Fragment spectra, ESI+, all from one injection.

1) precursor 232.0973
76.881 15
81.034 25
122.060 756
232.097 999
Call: Tentative composition C13H14NO3+. Estimated probability 0.82. Elutes at 85 s.
Annotated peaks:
  122.060 C7H8NO+
  232.097 C13H14NO3+ precursor
Candidates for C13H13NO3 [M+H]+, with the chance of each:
  2-amino-4-[(3-hydroxyphenoxy)methyl]phenol, Nc1cc(COc2cccc(O)c2)ccc1O: 11%
  not listed: 89%

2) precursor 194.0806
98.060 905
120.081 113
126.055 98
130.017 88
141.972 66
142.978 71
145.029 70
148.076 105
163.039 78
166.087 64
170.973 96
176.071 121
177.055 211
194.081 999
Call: Tentatively 1-[2-(furan-2-yl)-2-oxoethyl]pyrrolidin-2-one, O=C(CN1CCCC1=O)c1ccco1 (C10H11NO3, [M+H]+). Estimated probability 0.61. Elutes at 197 s.
Annotated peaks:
  98.060 C5H8NO+ loss of C5H4O2
  120.081 C8H10N+ loss of C2H2O3
  126.055 C6H8NO2+ loss of C4H4O
  145.029 C9H5O2+ loss of CH7NO
  148.076 C9H10NO+ loss of CH2O2
  163.039 C9H7O3+ loss of CH5N
  166.087 C9H12NO2+ loss of CO
  176.071 C10H10NO2+ loss of H2O
  177.055 C10H9O3+ loss of NH3
  194.081 C10H12NO3+ precursor
Candidates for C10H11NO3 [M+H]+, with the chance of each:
  1-[2-(furan-2-yl)-2-oxoethyl]pyrrolidin-2-one, O=C(CN1CCCC1=O)c1ccco1: 61%
  not listed: 39%

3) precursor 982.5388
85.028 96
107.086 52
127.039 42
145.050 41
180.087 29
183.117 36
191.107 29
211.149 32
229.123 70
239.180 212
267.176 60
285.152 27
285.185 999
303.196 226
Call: Fragments with one fitting formula: 107.086 C8H11+, 85.028 C4H5O2+. Elutes at 310 s.

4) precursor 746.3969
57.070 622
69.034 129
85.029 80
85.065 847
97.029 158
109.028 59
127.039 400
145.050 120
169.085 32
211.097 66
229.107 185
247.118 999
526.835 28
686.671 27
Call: [M+NH4]+ of C36H56O15; a weak lead is C=C1C2CCC3C4(C)CC(OC5OC(CO)C(OC6OC(CO)C(O)C(O)C6O)C(O)C5OC(=O)CC(C)C)CC(C(=O)O)C4CCC3(C2)C1O or something close to it. Estimated probability 0.52. Elutes at 451 s.
Annotated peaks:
  57.070 C4H9+
  69.034 C4H5O+
  85.029 C4H5O2+
  85.065 C5H9O+
  97.029 C5H5O2+
  109.028 C6H5O2+
  127.039 C6H7O3+
  145.050 C6H9O4+
  211.097 C11H15O4+
  229.107 C11H17O5+
  247.118 C11H19O6+
Candidates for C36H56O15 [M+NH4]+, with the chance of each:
  C=C1C2CCC3C4(C)CC(OC5OC(CO)C(O)C(OC6OC(CO)C(O)C(O)C6O)C5OC(=O)CC(C)C)CC(C(=O)O)C4CCC3(C2)C1O: 17%
  C=C1C2CCC3C4(C)CC(OC5OC(CO)C(OC6OC(CO)C(O)C(O)C6O)C(O)C5OC(=O)CC(C)C)CC(C(=O)O)C4CCC3(C2)C1O: 10%
  not listed: 73%

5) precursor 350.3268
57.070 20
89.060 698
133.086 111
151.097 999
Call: [M+NH4]+ of C19H40O4; a weak lead is 2-[2-(2-tridecoxyethoxy)ethoxy]ethanol, CCCCCCCCCCCCCOCCOCCOCCO or something close to it. Estimated probability 0.50. Elutes at 701 s.
Annotated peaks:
  151.097 C6H15O4+
Candidates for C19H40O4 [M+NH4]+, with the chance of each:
  2-[2-(2-tridecoxyethoxy)ethoxy]ethanol, CCCCCCCCCCCCCOCCOCCOCCO: 50%
  2-[2-(2-tridecan-2-yloxyethoxy)ethoxy]ethanol, CCCCCCCCCCCC(C)OCCOCCOCCO: 9%
  not listed: 41%

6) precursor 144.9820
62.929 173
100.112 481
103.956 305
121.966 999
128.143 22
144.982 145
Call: Reads as inorganic or metal-containing ion. Estimated probability 0.80. Elutes at 767 s.

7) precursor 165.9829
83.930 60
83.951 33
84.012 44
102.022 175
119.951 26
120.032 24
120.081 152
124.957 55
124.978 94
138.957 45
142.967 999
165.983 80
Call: Reads as iron adduct ion (FeC5H6N2O+). Estimated probability 0.97. Elutes at 858 s.

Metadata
Sample origin: Paenibacillus polymyxa
Instrument: Q Exactive
Study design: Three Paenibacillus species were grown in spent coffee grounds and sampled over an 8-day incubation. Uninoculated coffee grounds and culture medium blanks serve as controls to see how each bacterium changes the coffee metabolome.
Sample: extract: methanol-water 1:1; material: spent coffee grounds; time: 4 days; treatment: inoculated with Paenibacillus; method: C18 positive mode Q Exactive
Data set: Paenibacillus in spent coffee grounds
Tags: Paenibacillus, Coffee, Food
Accession: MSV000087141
